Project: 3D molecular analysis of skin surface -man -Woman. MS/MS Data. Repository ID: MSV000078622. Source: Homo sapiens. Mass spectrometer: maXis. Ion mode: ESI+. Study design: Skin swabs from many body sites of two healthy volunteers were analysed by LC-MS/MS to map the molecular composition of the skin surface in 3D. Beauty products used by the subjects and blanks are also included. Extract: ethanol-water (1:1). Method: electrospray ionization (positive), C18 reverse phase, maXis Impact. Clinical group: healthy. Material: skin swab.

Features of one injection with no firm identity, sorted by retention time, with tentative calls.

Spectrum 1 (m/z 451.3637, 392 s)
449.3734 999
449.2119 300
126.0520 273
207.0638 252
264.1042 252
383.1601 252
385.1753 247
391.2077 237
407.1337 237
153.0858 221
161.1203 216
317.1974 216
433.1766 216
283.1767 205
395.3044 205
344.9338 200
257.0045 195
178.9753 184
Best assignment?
Tentative composition C24H51O7+. A better scan would help confirm this. Some main peaks are unassigned, so the spectrum may be mixed.

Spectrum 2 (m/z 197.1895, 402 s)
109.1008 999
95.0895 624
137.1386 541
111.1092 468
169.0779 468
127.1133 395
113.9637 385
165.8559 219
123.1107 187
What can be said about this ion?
Likely formula C13H24O ([M+H]+, ion C13H25O+). Some main peaks are unassigned, so the spectrum may be mixed.

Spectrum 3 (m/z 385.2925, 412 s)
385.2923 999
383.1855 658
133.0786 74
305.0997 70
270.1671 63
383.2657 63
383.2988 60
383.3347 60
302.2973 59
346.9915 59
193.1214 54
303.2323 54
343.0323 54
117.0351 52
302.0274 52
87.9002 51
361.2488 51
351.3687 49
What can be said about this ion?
Tentative composition C20H42NaO5+. This ion alone may not settle the call.

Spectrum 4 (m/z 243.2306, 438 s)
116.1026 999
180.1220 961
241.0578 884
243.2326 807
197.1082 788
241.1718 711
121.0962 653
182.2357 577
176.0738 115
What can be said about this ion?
Tentative composition C15H31O2+. A better scan would help confirm this. Some main peaks are unassigned, so the spectrum may be mixed.

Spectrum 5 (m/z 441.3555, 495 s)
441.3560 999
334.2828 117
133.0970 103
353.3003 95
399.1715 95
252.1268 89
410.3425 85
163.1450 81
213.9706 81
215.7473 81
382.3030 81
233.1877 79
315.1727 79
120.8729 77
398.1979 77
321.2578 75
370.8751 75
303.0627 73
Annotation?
Tentative composition C24H50NaO5+. This ion alone may not settle the call.
